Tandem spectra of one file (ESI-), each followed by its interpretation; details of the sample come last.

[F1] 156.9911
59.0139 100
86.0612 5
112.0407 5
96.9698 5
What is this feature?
Precursor loses H3PO4 to 59.0139. By mass alone: 59.0139 C2H3O2-. Collision energy 27.5.

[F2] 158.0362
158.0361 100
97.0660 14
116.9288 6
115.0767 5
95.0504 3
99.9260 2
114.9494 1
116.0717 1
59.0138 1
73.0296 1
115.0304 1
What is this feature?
By mass alone: 97.0660 C6H9O-, 95.0504 C6H7O-. Collision energy 27.5.

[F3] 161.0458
99.0453 100 C5H7O2- loss of CH2O3
57.0346 75 C3H5O- loss of C3H4O4
87.0088 71 C3H3O3- loss of C3H6O2
59.0139 51 C2H3O2- loss of C4H6O3
161.0460 44 precursor
101.0246 44 C4H5O3- loss of C2H4O2
71.0139 30 C3H3O2- loss of C3H6O3
71.0503 30 C4H7O- loss of C2H2O4
143.0352 23 C6H7O4- loss of H2O
73.0296 20 C3H5O2- loss of C3H4O3
85.0296 18 C4H5O2- loss of C2H4O3
117.0558 17 C5H9O3- loss of CO2
115.0402 11 C5H7O3- loss of CH2O2
131.0350 6 C5H7O4- loss of CH2O
Which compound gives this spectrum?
Tentative composition C6H9O5-. The call may need more than this one scan. Estimated probability 0.74. Collision energy 27.5.

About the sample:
Species named by the depositors: Scutellaria barbata
Acquired on: Q Exactive
Study: Reference metabolome of Scutellaria barbata, several tissues, redundant spectra removed
